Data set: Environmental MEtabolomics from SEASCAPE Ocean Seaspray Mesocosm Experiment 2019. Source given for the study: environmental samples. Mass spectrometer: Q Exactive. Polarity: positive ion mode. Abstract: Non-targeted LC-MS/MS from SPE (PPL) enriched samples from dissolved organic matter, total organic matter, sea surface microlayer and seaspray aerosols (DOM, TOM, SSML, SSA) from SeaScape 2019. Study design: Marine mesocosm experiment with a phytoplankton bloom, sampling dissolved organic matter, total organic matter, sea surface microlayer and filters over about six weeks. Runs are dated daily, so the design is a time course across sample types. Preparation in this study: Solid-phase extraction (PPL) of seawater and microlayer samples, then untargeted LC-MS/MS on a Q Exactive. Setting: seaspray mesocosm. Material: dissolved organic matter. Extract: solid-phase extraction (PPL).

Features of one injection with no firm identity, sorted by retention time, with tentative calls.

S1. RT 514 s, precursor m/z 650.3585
59.049; 11 = C3H7O+ / 87.044; 10 = C4H7O2+ / 89.059; 9 = C4H9O2+ / 103.039; 56 = C4H7O3+ / 103.075; 4 / 104.042; 2 / 117.054; 100 = C5H9O3+ / 118.058; 3 / 131.070; 3 / 133.086; 6 = C6H13O3+ / 147.065; 4 / 161.081; 6 = C7H13O4+
Likely COC(=O)COCCOCCOCCOCCOCCOCCOCCOCCOCCOCCOCCOCC(=O)O (C27H52O16, [M+NH4]+). Likely class: Carboxylic acids and derivatives.
Possible structures for C27H52O16 [M+NH4]+ (probability): COC(=O)COCCOCCOCCOCCOCCOCCOCCOCCOCCOCCOCCOCC(=O)O 0.71; something else 0.29

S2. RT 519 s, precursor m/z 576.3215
59.049; 11 = C3H7O+ / 117.054; 100 = C5H9O3+ / 161.081; 4 = C7H13O4+ / 166.122; 16 = C10H16NO+
Tentatively COC(=O)COCCOCCOCCOCCOCCOCCOCCOCCOCCOCC(=O)OC (C24H46O14, [M+NH4]+).
Possible structures for C24H46O14 [M+NH4]+ (probability): COC(=O)COCCOCCOCCOCCOCCOCCOCCOCCOCCOCC(=O)OC 0.57; O=C(O)CCOCCOCCOCCOCCOCCOCCOCCOCCOCCOCCC(=O)O 0.08; something else 0.35

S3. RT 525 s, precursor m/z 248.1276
72.044; 61 = C3H6NO+ / 83.085; 16 = C6H11+ / 100.112; 12 = C6H14N+ / 105.033; 23 = C7H5O+ / 115.054; 6 = C9H7+ / 117.069; 2 / 130.028; 2 / 131.085; 9 = C10H11+ / 133.064; 16 = C9H9O+ / 148.039; 100 = C8H6NO2+ / 149.023; 76 = C8H5O3+ / 159.080; 36 = C11H11O+ / 161.059; 44 = C10H9O2+ / 174.090; 2 / 175.075; 11 = C11H11O2+ / 185.058; 4 / 188.069; 2 / 188.106; 2 / 202.085; 2 / 202.120; 4 / 203.070; 55 = C12H11O3+ / 220.094; 2 / 220.132; 2 / 230.080; 4 / 230.116; 20 = C14H16NO2+ / 230.153; 2 / 233.096; 5 / 248.127; 18 = precursor
Tentatively 2-(cyclohexylcarbamoyl)benzoic acid, O=C(O)c1ccccc1C(=O)NC1CCCCC1 (C14H17NO3, [M+H]+).
Possible structures for C14H17NO3 [M+H]+ (probability): 2-(cyclohexylcarbamoyl)benzoic acid, O=C(O)c1ccccc1C(=O)NC1CCCCC1 0.63; something else 0.37

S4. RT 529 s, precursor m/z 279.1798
73.065; 100 = C4H9O+ / 87.044; 17 = C4H7O2+ / 107.049; 5 = C7H7O+ / 133.065; 9 = C9H9O+ / 137.060; 9 = C8H9O2+ / 145.086; 41 = C7H13O3+ / 159.117; 4 / 163.075; 3 / 173.096; 4 / 175.112; 17 = C12H15O+ / 177.091; 5 = C11H13O2+ / 187.112; 4 / 191.106; 3 / 193.012; 4 / 193.122; 4 = C12H17O2+ / 195.090; 5 / 201.091; 3 / 204.044; 4 / 205.085; 6 / 205.121; 4 / 219.101; 6 / 219.137; 11 / 221.116; 3 / 223.095; 5 / 233.116; 8 / 233.151; 6 / 251.145; 4 / 261.147; 7
Ion C13H27O6+, likely [M+H]+ of C13H26O6; structure open.

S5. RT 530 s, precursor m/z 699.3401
122.071; 2 / 345.152; 1 / 641.334; 39 = C27H54NaO15+ / 642.336; 12 / 643.340; 2 / 699.339; 100 = precursor
Ion C29H56NaO17+, likely [M+Na]+ of C29H56O17; structure open. A better scan would help confirm this.
Possible structures for C29H56O17 [M+Na]+ (probability): COC(=O)COCCOCCOCCOCCOCCOCCOCCOCCOCCOCCOCCOCCOCC(=O)O 0.32; something else 0.68

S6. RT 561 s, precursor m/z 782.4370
59.049; 14 = C3H7O+ / 87.044; 10 = C4H7O2+ / 89.059; 12 = C4H9O2+ / 103.039; 54 = C4H7O3+ / 103.075; 3 / 117.054; 100 = C5H9O3+ / 118.058; 4 / 122.071; 2 / 131.070; 4 / 133.086; 7 = C6H13O3+ / 147.065; 3 / 161.081; 4
Tentatively COC(=O)COCCOCCOCCOCCOCCOCCOCCOCCOCCOCCOCCOCCOCCOCCOCC(=O)O (C33H64O19, [M+NH4]+).
Possible structures for C33H64O19 [M+NH4]+ (probability): COC(=O)COCCOCCOCCOCCOCCOCCOCCOCCOCCOCCOCCOCCOCCOCCOCC(=O)O 0.66; something else 0.34

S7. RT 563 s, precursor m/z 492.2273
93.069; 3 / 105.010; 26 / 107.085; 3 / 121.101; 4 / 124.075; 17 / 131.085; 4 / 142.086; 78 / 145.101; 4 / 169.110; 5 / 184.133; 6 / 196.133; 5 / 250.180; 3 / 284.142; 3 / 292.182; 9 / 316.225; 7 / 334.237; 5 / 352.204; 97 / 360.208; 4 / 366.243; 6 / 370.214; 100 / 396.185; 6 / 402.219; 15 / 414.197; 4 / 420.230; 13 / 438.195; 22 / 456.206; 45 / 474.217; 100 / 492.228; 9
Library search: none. Tentative formulas, best first: C28H36ClNNaO3+ (score 0.09, explains 98%). Precursor loses H2O to 474.217, 2 H2O to 456.206, 3 H2O to 438.195. By mass alone: 142.086 C7H12NO2+, 124.075 C7H10NO+.

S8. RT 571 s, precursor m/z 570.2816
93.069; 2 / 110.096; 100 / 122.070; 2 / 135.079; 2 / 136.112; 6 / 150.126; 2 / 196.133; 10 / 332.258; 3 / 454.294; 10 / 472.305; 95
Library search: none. Tentative formulas, best first: C30H45KNO7+ (score 0.10, explains 87%). Precursor loses H3PO4 to 472.305. By mass alone: 136.112 C9H14N+, 110.096 C7H12N+.

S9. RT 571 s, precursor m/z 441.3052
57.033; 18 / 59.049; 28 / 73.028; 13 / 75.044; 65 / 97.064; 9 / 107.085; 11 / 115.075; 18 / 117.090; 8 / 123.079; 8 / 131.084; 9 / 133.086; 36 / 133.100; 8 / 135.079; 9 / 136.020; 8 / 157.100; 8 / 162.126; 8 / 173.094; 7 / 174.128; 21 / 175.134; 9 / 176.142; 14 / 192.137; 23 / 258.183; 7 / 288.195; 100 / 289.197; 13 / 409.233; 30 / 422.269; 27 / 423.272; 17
Ion C21H45O9+, likely [M+H]+ of C21H44O9; structure open.

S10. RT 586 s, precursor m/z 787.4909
72.081; 20 = C4H10N+ / 86.096; 81 = C5H12N+ / 155.118; 17 = C8H15N2O+ / 157.097; 37 = C7H13N2O2+ / 159.113; 22 = C7H15N2O2+ / 173.128; 27 = C8H17N2O2+ / 185.165; 9 = C10H21N2O+ / 187.107; 18 = C8H15N2O3+ / 199.108; 10 = C9H15N2O3+ / 199.180; 10 = C11H23N2O+ / 201.123; 21 = C9H17N2O3+ / 212.141; 6 / 226.118; 91 = C10H16N3O3+ / 227.175; 11 = C12H23N2O2+ / 230.150; 8 = C10H20N3O3+ / 231.170; 12 = C11H23N2O3+ / 240.134; 38 = C11H18N3O3+ / 244.129; 100 = C10H18N3O4+ / 258.144; 19 = C11H20N3O4+ / 282.183; 7 / 295.140; 6 / 311.207; 49 = C15H27N4O3+ / 312.189; 9 / 313.151; 8 / 329.218; 37 / 339.202; 40 / 357.213; 13 / 371.230; 7 = C18H27N8O+
Ion C36H67N8O11+, likely [M+H]+ of C36H66N8O11; structure open.

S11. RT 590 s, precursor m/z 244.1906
56.049; 50 = C3H6N+ / 59.049; 34 = C3H7O+ / 83.049; 30 = C5H7O+ / 88.075; 15 = C4H10NO+ / 98.059; 12 / 99.077; 11 / 116.070; 12 = C5H10NO2+ / 128.107; 62 = C7H14NO+ / 140.107; 42 = C8H14NO+ / 143.085; 42 / 146.117; 100 = C7H16NO2+ / 171.080; 60 / 199.074; 13 / 216.099; 27 / 217.085; 25 / 226.084; 13 / 226.121; 14 / 229.102; 28 / 244.189; 37 = precursor
Ion formula probably C13H26NO3+.
Possible structures for C13H25NO3 [M+H]+ (probability): CC(C)(O)CON1C(C)(C)CC(=O)CC1(C)C 0.24; 7-(hexanoylamino)heptanoic acid, CCCCCC(=O)NCCCCCCC(=O)O 0.14; something else 0.62

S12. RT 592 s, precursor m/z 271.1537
69.070; 36 = C5H9+ / 87.080; 17 = C5H11O+ / 99.007; 37 = C4H3O3+ / 105.070; 16 = C8H9+ / 106.073; 15 / 117.018; 25 = C4H5O4+ / 149.023; 8 = C8H5O3+ / 150.027; 7 / 185.081; 100 = C9H13O4+ / 197.133; 2 / 211.112; 3 / 225.128; 3 / 225.163; 2 / 226.123; 3 / 253.104; 3 / 271.151; 12 = precursor
Ion formula probably C14H23O5+.

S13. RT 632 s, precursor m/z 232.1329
72.044; 2 / 85.101; 12 = C6H13+ / 130.029; 9 / 148.039; 100 = C8H6NO2+ / 160.031; 3 / 172.087; 5 / 184.030; 2 / 188.026; 2 / 212.025; 2 / 215.077; 3 / 217.101; 3 / 218.091; 2 / 220.032; 2 / 232.134; 7 = precursor
Ion C14H18NO2+, likely [M+H]+ of C14H17NO2; structure open.

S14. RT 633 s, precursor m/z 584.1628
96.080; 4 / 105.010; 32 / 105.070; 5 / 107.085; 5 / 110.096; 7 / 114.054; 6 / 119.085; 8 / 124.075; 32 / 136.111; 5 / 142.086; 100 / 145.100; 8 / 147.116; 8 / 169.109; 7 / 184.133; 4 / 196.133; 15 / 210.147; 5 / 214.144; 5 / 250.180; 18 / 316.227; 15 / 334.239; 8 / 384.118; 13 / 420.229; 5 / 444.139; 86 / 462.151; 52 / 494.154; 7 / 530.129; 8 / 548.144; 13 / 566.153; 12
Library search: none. No confident formula. Precursor loses H2O to 566.153. By mass alone: 147.116 C11H15+, 145.100 C11H13+, 142.086 C7H12NO2+, 124.075 C7H10NO+, 119.085 C9H11+, 110.096 C7H12N+.

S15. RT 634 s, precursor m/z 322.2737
69.070; 74 = C5H9+ / 70.073; 4 / 84.044; 3 / 84.081; 7 = C5H10N+ / 98.060; 10 = C5H8NO+ / 100.076; 2 / 101.059; 72 = C5H9O2+ / 102.063; 3 / 116.070; 20 = C5H10NO2+ / 118.086; 90 = C5H12NO2+ / 119.090; 4 / 130.086; 58 = C6H12NO2+ / 131.090; 3 / 149.024; 2 / 152.107; 6 = C9H14NO+ / 166.159; 17 = C11H20N+ / 184.133; 100 = C10H18NO2+ / 185.137; 9 / 186.149; 64 = C10H20NO2+ / 187.152; 5 / 198.149; 14 = C11H20NO2+ / 252.196; 43 = C15H26NO2+ / 253.199; 7 / 254.211; 67 = C15H28NO2+ / 255.215; 11 / 322.274; 12 = precursor
Ion C20H36NO2+, likely [M+H]+ of C20H35NO2; structure open.

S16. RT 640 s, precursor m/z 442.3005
59.049; 30 = C3H7O+ / 77.060; 3 / 117.054; 100 = C5H9O3+ / 131.071; 5 = C6H11O3+ / 135.065; 3 / 261.088; 7 / 279.114; 3 / 281.130; 3 / 414.181; 3
Ion C20H44NO9+, likely [M+NH4]+ of C20H40O9; structure open.
Possible structures for C20H40O9 [M+NH4]+ (probability): CCC(C)COCCOCCOCCOCCOCCOCCOCC(=O)OC 0.29; COCCOCCOCCOCCOCCOCCOCCC(=O)OC(C)(C)C 0.24; CCCCCOCCOCCOCCOCCOCCOCCOCC(=O)OC 0.05; something else 0.42

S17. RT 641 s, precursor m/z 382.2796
59.049; 3 / 73.065; 67 = C4H9O+ / 87.044; 6 = C4H7O2+ / 145.086; 100 = C7H13O3+ / 340.987; 2
Ion C18H40NO7+, likely [M+NH4]+ of C18H36O7; structure open.

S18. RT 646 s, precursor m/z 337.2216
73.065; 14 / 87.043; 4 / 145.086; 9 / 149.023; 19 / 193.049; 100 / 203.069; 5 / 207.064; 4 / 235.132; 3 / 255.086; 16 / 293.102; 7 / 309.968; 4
Ion formula C16H33O7+; adduct and structure open. A better scan would help confirm this. Some main peaks are unassigned, so the spectrum may be mixed.

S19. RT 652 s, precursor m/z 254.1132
180.040; 22 = C7H6N3O3+ / 208.071; 100 = C9H10N3O3+ / 226.082; 3 / 254.117; 5
Ion C11H16N3O4+, likely [M+H]+ of C11H15N3O4; structure open.
Possible structures for C11H15N3O4 [M+H]+ (probability): diethyl 2-[(1H-pyrazol-5-ylamino)methylidene]propanedioate, CCOC(=O)C(=CNc1ccn[nH]1)C(=O)OCC 0.06; diethyl 2,6-diaminopyridine-3,5-dicarboxylate, CCOC(=O)c1cc(C(=O)OCC)c(N)nc1N 0.05; something else 0.89
